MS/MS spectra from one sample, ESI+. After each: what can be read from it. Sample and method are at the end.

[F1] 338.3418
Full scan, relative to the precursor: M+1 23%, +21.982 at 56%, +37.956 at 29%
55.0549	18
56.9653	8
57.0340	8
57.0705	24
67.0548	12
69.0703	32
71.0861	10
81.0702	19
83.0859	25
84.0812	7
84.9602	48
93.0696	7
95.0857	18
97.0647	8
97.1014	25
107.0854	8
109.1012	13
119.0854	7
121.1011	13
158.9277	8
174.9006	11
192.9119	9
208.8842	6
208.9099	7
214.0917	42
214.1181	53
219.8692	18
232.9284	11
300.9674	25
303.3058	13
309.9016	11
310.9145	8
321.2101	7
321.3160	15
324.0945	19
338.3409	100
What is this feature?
The ion is C22H44NO+. RT 720 s. CE 40.

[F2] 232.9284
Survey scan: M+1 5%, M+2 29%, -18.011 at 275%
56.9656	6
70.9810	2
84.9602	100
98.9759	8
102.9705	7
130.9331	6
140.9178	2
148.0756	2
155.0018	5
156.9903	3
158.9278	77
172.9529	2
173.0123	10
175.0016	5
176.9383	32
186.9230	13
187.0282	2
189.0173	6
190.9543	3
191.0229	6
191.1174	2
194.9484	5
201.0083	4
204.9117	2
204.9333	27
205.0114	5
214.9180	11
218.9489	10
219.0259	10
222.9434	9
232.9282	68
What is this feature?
Reads as inorganic or metal-containing ion. RT 720 s. CE 40.

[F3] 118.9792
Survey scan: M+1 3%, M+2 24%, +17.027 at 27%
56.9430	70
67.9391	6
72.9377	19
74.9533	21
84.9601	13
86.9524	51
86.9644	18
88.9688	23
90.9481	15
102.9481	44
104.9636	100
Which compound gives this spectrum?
Reads as inorganic or metal-containing ion. RT 718 s. CE 40.

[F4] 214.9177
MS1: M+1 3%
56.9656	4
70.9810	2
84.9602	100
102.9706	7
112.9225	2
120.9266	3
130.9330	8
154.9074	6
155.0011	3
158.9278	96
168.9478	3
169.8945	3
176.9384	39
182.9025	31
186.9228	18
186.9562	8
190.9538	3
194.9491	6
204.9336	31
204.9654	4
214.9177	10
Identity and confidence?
Reads as inorganic or metal-containing ion. RT 718 s. CE 40.

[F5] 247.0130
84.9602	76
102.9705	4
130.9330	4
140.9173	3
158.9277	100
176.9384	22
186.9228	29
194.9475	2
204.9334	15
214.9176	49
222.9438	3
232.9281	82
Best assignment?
Reads as inorganic or metal-containing ion. The spectrum may be mixed. RT 718 s. CE 40.

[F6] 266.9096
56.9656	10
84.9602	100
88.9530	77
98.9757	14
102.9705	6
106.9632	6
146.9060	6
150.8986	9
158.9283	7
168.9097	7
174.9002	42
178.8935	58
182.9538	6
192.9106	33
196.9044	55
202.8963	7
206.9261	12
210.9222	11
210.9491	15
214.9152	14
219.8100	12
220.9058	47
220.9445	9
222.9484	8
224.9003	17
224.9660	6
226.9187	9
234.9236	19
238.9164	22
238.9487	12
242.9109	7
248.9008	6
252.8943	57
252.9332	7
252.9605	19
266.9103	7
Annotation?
Reads as inorganic or metal-containing ion. The spectrum may be mixed. RT 718 s. CE 40.

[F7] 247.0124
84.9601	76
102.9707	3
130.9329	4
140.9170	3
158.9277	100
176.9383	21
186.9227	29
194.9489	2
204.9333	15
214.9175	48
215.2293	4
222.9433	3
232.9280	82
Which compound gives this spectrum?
Reads as inorganic or metal-containing ion. The spectrum may be mixed. RT 718 s. CE 40.

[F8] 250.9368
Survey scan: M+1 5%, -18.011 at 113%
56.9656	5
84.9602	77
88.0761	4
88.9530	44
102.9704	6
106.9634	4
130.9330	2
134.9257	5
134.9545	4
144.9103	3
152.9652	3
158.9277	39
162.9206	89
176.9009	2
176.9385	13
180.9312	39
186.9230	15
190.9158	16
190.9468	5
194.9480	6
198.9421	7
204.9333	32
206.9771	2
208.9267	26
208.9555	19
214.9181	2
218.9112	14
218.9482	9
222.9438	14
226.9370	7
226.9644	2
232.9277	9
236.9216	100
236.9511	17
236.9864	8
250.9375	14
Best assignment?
Reads as inorganic or metal-containing ion. RT 718 s. CE 40.

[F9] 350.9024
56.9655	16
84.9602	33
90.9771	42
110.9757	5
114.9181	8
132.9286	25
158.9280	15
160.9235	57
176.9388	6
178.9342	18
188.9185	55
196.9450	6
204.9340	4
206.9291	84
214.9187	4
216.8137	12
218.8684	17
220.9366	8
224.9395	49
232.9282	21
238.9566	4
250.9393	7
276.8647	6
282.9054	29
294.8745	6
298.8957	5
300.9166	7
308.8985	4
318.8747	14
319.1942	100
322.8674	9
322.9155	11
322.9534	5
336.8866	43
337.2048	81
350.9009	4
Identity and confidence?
Reads as inorganic or metal-containing ion. The spectrum may be mixed. RT 718 s. CE 40.

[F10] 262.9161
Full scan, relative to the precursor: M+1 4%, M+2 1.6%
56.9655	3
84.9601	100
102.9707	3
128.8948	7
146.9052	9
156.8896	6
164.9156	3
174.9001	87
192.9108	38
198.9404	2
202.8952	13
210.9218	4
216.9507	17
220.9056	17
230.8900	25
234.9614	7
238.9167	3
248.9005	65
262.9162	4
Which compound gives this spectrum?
Reads as inorganic or metal-containing ion. RT 718 s. CE 40.

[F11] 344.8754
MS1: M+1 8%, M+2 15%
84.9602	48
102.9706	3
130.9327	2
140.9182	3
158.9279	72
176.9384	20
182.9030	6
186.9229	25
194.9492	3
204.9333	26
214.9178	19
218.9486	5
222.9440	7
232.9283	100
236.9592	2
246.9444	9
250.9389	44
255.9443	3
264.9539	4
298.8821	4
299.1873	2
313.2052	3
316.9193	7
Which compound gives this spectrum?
Reads as inorganic or metal-containing ion. RT 718 s. CE 40.

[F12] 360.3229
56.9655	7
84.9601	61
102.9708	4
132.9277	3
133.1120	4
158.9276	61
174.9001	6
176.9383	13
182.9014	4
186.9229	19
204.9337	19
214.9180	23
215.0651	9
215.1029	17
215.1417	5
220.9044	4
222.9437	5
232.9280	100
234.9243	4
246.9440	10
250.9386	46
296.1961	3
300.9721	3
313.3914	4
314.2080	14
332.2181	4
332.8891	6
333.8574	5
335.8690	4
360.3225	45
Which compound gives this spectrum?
Tentative composition C22H43NNaO+. Another ion of the same compound would help confirm this. Much of the strong signal is not assigned to this ion. The spectrum may be mixed. RT 719 s. CE 40.

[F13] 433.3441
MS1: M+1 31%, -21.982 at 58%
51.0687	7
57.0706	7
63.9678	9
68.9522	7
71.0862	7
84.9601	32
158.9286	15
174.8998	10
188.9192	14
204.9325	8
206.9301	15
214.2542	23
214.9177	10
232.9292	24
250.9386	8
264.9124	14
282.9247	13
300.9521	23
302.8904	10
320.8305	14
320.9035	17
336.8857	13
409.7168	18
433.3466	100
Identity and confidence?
Tentative composition C29H46NaO+. Another ion of the same compound would help confirm this. Much of the strong signal is not assigned to this ion. RT 719 s. CE 40.

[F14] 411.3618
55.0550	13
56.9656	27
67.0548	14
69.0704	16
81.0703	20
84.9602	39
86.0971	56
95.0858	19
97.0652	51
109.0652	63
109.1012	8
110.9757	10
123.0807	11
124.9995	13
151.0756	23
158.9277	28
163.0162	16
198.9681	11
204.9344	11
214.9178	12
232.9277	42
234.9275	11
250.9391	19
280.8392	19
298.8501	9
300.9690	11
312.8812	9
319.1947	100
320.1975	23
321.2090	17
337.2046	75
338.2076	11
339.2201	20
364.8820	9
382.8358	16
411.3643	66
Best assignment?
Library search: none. No formula scored well. Low-mass fragments fit 123.0807 C8H11O+, 109.1012 C8H13+, 109.0652 C7H9O+, 97.0652 C6H9O+, 95.0858 C7H11+, 86.0971 C5H12N+, 81.0703 C6H9+, 69.0704 C5H9+, 67.0548 C5H7+, 55.0550 C4H7+. The spectrum may be mixed. RT 720 s. CE 40.

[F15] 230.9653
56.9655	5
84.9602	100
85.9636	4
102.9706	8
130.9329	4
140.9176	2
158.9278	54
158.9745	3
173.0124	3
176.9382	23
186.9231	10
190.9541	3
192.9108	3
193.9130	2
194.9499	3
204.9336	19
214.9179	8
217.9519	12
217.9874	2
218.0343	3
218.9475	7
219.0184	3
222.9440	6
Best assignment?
Reads as inorganic or metal-containing ion. The spectrum may be mixed. RT 720 s. CE 40.

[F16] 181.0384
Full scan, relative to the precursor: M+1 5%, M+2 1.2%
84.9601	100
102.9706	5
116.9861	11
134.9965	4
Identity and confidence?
Reads as inorganic or metal-containing ion. RT 720 s. CE 40.

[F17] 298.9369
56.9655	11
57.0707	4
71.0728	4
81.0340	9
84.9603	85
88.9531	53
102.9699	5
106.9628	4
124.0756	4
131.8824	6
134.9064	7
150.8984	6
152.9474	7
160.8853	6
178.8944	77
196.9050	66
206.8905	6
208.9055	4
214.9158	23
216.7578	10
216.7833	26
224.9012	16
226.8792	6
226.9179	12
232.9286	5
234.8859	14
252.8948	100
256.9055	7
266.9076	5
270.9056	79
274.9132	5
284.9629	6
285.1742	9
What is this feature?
Reads as inorganic or metal-containing ion. The spectrum may be mixed. RT 718 s. CE 40.

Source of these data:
Source: Triticum aestivum
Acquired on: Thermo Q Exactive HF-X Orbitrap
Sample metadata: method: positive polarity, C18; strain: Zhengmai 7698; extract: 80% methanol; material: grain; cultivar: ZM7698; chromatography: Reversed phase; Thermo Hypersil GOLD C18 (100 x 2.1mm, 1.9um)
Dataset: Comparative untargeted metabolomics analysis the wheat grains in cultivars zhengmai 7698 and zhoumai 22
